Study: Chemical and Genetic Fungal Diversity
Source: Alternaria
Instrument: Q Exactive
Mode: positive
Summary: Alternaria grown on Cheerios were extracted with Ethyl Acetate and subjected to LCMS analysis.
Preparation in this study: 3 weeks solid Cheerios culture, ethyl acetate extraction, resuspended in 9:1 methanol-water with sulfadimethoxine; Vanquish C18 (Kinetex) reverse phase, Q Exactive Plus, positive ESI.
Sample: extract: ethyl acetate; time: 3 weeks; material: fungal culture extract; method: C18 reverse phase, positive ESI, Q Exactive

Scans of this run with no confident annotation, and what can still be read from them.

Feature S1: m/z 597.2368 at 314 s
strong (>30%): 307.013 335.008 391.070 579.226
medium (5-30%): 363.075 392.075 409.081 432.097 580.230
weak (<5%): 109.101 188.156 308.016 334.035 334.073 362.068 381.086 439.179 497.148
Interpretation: Precursor loses H2O to 579.226.

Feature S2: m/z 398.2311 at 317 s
strong (>30%): 170.044 [C7H8NO4+] 173.132 [C13H17+] 188.055 229.195 [C17H25+ loss of C7H7NO4] 398.232 [precursor]
medium (5-30%): 81.070 [C6H9+] 84.044 [C4H6NO+] 102.055 [C4H8NO2+] 105.070 [C8H9+] 138.055 [C7H8NO2+] 152.034 [C7H6NO3+] 159.116 [C12H15+] 178.086 [C10H12NO2+] 190.086 [C11H12NO2+] 225.163 [C17H21+ loss of C7H11NO4] 237.163 [C18H21+ loss of C6H11NO4] 251.179 [C19H23+ loss of C5H9NO4] 380.221 [C24H30NO3+ loss of H2O]
Interpretation: Likely formula C24H31NO4 ([M+H]+, ion C24H32NO4+).
Structure candidates for C24H31NO4 [M+H]+, most likely first: CC=CC=CC1C=CC2CC(C)C=CC2C1(C)C(O)=C1C(=O)NC(C(C)O)C1=O (in silico), p=0.05; Altercrasin E, CC=CC1C=C2C=CC3CC(C)CCC3C2(C)C(=O)C12C(=O)NC(C(C)O)C2=O, p=0.05; something else, p=0.90

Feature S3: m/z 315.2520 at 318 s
strong (>30%): 81.070 [C6H9+] 95.085 [C7H11+] 113.096 [C7H13O+] 133.101 [C10H13+ loss of C8H22O4] 173.132 [C13H17+ loss of C5H18O4] 175.148 297.184
medium (5-30%): 60.044 67.054 [C5H7+] 95.049 [C6H7O+] 109.101 [C8H13+] 119.085 [C9H11+ loss of C9H24O4] 123.044 [C7H7O2+ loss of C11H28O2] 123.117 [C9H15+ loss of C9H20O4] 141.054 [C7H9O3+ loss of C11H26O] 269.189 279.174 279.230 [C18H31O2+ loss of 2 H2O]
Interpretation: Likely formula C18H34O4 ([M+H]+, ion C18H35O4+).

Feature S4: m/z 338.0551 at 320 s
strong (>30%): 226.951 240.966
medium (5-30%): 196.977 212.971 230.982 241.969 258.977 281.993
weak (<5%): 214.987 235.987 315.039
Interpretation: Reads as inorganic or metal-containing ion.

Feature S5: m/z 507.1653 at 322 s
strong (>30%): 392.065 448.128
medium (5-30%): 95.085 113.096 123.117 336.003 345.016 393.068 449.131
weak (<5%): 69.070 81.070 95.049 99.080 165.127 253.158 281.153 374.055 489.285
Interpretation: Low-mass fragments fit 123.117 C9H15+, 113.096 C7H13O+, 95.085 C7H11+.

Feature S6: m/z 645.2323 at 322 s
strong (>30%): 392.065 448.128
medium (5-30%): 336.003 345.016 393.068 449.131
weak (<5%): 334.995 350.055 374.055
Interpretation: Ion formula probably C33H39O13+. What was isolated is the M+2 isotope of that ion.

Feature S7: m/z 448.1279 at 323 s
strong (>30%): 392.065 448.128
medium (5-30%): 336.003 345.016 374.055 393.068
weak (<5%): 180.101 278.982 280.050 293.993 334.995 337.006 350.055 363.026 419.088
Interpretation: Reads as metal adduct ion.

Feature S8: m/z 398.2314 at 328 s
strong (>30%): 152.034 [C7H6NO3+] 170.044 [C7H8NO4+] 173.132 [C13H17+] 188.055 192.101 [C11H14NO2+] 201.163 [C15H21+ loss of C9H11NO4] 229.195 [C17H25+ loss of C7H7NO4] 370.237 [C23H32NO3+ loss of CO] 398.231 [precursor]
medium (5-30%): 84.044 [C4H6NO+] 102.055 [C4H8NO2+] 105.070 [C8H9+] 138.055 [C7H8NO2+] 159.116 [C12H15+] 161.132 [C12H17+] 210.112 [C11H16NO3+ loss of C13H16O] 227.179 [C17H23+ loss of C7H9NO4] 380.221 [C24H30NO3+ loss of H2O]
Interpretation: Likely formula C24H31NO4 ([M+H]+, ion C24H32NO4+). Likely class: Pyrrolines.
Structure candidates for C24H31NO4 [M+H]+, most likely first: Altercrasin E, CC=CC1C=C2C=CC3CC(C)CCC3C2(C)C(=O)C12C(=O)NC(C(C)O)C2=O, p=0.15; CC=CC=CC1C=CC2CC(C)C=CC2C1(C)C(O)=C1C(=O)NC(C(C)O)C1=O (in silico), p=0.10; something else, p=0.75

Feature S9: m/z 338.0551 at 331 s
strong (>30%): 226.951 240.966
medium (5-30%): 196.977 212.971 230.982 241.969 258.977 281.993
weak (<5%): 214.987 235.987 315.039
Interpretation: Reads as inorganic or metal-containing ion.

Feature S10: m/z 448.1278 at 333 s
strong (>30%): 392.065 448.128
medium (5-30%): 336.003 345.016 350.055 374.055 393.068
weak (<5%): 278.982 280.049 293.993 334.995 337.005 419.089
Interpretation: Reads as metal adduct ion.

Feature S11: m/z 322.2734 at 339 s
strong (>30%): 62.060 [C2H8NO+] 322.273 [precursor]
medium (5-30%): 67.054 [C5H7+] 81.070 [C6H9+] 93.070 [C7H9+] 95.085 [C7H11+] 109.101 [C8H13+] 121.101 243.211 [C18H27+ loss of C2H9NO2] 261.221 [C18H29O+ loss of C2H7NO]
weak (<5%): 79.054 107.085 [C8H11+] 133.101 135.117 [C10H15+ loss of C10H21NO2] 149.132 163.148 177.163 304.263
Interpretation: Tentatively the lipid NAE 18:3 (C20H35NO2, [M+H]+).

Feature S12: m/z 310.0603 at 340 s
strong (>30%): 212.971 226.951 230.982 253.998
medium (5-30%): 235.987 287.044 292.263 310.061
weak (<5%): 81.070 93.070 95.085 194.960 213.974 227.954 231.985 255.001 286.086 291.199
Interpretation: Reads as inorganic or metal-containing ion.

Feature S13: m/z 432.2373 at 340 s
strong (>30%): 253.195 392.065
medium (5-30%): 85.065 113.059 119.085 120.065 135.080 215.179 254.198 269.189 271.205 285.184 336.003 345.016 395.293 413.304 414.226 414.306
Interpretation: Ion formula probably C24H34NO6+. A better scan would help confirm this.

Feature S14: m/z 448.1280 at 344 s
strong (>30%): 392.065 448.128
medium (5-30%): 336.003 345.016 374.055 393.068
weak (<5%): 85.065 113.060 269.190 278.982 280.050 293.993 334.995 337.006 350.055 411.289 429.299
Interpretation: Reads as metal adduct ion.

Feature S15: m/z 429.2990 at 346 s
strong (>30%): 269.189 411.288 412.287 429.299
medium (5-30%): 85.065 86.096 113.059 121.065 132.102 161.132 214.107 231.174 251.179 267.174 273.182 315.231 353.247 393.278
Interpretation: Precursor loses H2O to 411.288, 2 H2O to 393.278. Low-mass fragments fit 161.132 C12H17+, 132.102 C6H14NO2+, 121.065 C8H9O+, 113.059 C6H9O2+, 86.096 C5H12N+, 85.065 C5H9O+.

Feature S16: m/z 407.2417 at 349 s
strong (>30%): 407.241 [precursor]
medium (5-30%): 69.070 [C5H9+] 81.070 [C6H9+] 93.070 [C7H9+] 95.085 [C7H11+] 107.085 [C8H11+] 109.101 [C8H13+] 119.085 [C9H11+] 121.101 133.101 [C10H13+] 135.117 [C10H15+] 139.039 [C7H7O3+] 191.179 [C14H23+] 251.200 [C16H27O2+ loss of C7H8O4] 311.200 [C21H27O2+ loss of C2H8O4] 329.210 [C21H29O3+ loss of C2H6O3] 371.221 [C23H31O4+ loss of 2 H2O] 389.231 [C23H33O5+ loss of H2O]
Interpretation: Likely formula C23H34O6 ([M+H]+, ion C23H35O6+). A better scan would help confirm this.

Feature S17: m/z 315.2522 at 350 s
strong (>30%): 60.045 67.054 [C5H7+] 81.070 [C6H9+] 95.085 [C7H11+] 109.101 [C8H13+] 279.231 [C18H31O2+ loss of 2 H2O]
medium (5-30%): 69.070 [C5H9+] 93.070 [C7H9+] 97.101 [C7H13+] 107.085 [C8H11+] 121.101 123.117 [C9H15+ loss of C9H20O4] 135.117 [C10H15+ loss of C8H20O4] 137.132 [C10H17+ loss of C8H18O4] 139.112 [C9H15O+ loss of C9H20O3] 147.117 [C11H15+ loss of C7H20O4] 261.221 [C18H29O+ loss of 3 H2O] 298.273
Interpretation: Likely formula C18H34O4 ([M+H]+, ion C18H35O4+). Likely class: Fatty Acyls.

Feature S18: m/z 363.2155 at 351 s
strong (>30%): 81.070 [C6H9+] 95.049 [C6H7O+] 95.085 [C7H11+] 109.101 [C8H13+] 123.044 [C7H7O2+] 155.070 [C8H11O3+] 187.148 [C14H19+ loss of C7H12O5] 209.190 [C14H25O+ loss of C7H6O4] 235.132 [C14H19O3+ loss of C7H12O2] 313.215 345.205 [C21H29O4+ loss of H2O] 345.243
medium (5-30%): 107.085 [C8H11+] 145.101 [C11H13+] 201.163 [C15H21+ loss of C6H10O5] 203.106 [C13H15O2+ loss of C8H16O3] 229.158 [C16H21O+ loss of C5H10O4] 363.212 [precursor]
Interpretation: Likely formula C21H30O5 ([M+H]+, ion C21H31O5+). A better scan would help confirm this.
Structure candidates for C21H30O5 [M+H]+, most likely first: Tricycloalternarene K, CC(CCCC(C)C1=CCC2(C)OC3=C(CC12)C(=O)CCC3O)C(=O)O, p=0.06; CC(CCCC(C)C1=CCC2(C)OC3=C(CC12)C(=O)C(O)CC3)C(=O)O, p=0.03; CC(C=O)=CCCC(C)C1=CCC(C)(O)C1CC1=C(O)CCC(O)C1=O, p=0.03; something else, p=0.88

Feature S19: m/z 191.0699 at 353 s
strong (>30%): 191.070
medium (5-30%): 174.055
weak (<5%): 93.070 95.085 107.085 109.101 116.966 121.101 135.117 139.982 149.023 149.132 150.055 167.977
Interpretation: Probably not a sample metabolite as such: calcium adduct ion, CaC5H15N2O3+.

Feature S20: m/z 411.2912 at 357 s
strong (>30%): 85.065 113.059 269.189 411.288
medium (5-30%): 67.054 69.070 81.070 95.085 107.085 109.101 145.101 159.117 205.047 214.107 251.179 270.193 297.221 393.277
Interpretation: Low-mass fragments fit 159.117 C12H15+, 145.101 C11H13+, 113.059 C6H9O2+, 109.101 C8H13+, 107.085 C8H11+, 95.085 C7H11+, 85.065 C5H9O+, 81.070 C6H9+, 69.070 C5H9+, 67.054 C5H7+.

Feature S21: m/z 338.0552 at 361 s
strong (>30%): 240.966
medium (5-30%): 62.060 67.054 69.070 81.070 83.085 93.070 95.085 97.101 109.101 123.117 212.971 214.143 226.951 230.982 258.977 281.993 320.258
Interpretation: Reads as inorganic or metal-containing ion. A better scan would help confirm this.

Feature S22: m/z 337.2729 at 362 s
strong (>30%): 81.070 [C6H9+] 95.085 [C7H11+] 337.273 [precursor]
medium (5-30%): 55.054 [C4H7+] 57.034 [C3H5O+] 67.054 [C5H7+] 69.070 [C5H9+] 83.085 [C6H11+] 93.070 [C7H9+] 97.101 [C7H13+] 107.085 [C8H11+] 109.101 [C8H13+] 121.101 123.117 [C9H15+] 133.101 [C10H13+] 240.966 245.226 [C18H29+ loss of C3H8O3] 263.236 [C18H31O+ loss of C3H6O2]
Interpretation: Tentatively the lipid MG 18:2 (C21H38O4, [M+H-H2O]+).

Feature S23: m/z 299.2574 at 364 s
strong (>30%): 57.070 [C4H9+] 60.045 67.054 [C5H7+] 69.070 [C5H9+] 71.085 [C5H11+] 81.070 [C6H9+] 83.085 [C6H11+] 85.101 [C6H13+] 95.085 [C7H11+] 97.101 [C7H13+] 109.101 [C8H13+ loss of C10H22O3] 111.117 [C8H15+ loss of C10H20O3] 123.117 [C9H15+ loss of C9H20O3] 245.226 [C18H29+ loss of 3 H2O] 263.236 [C18H31O+ loss of 2 H2O] 280.263 282.279 299.254 [precursor]
Interpretation: Likely formula C18H34O3 ([M+H]+, ion C18H35O3+).
Structure candidates for C18H34O3 [M+H]+, most likely first: FA 18:1+1O, CCCCCCCCC1OC1CCCCCCCC(=O)O, p=0.30; 10-Oxooctadecanoic acid, CCCCCCCCC(=O)CCCCCCCCC(=O)O, p=0.05; 12-Oxooctadecanoic acid, CCCCCCC(=O)CCCCCCCCCCC(=O)O, p=0.04; something else, p=0.61

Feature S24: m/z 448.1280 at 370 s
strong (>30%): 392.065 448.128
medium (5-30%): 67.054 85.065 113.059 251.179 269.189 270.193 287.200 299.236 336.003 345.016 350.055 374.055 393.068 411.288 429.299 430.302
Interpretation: Reads as metal adduct ion.

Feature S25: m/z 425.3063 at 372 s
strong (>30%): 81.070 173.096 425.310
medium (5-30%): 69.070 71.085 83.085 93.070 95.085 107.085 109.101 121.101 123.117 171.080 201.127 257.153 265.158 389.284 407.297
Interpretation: Precursor loses H2O to 407.297. Low-mass fragments fit 123.117 C9H15+, 109.101 C8H13+, 107.085 C8H11+, 95.085 C7H11+, 93.070 C7H9+, 83.085 C6H11+, 81.070 C6H9+, 71.085 C5H11+, 69.070 C5H9+.
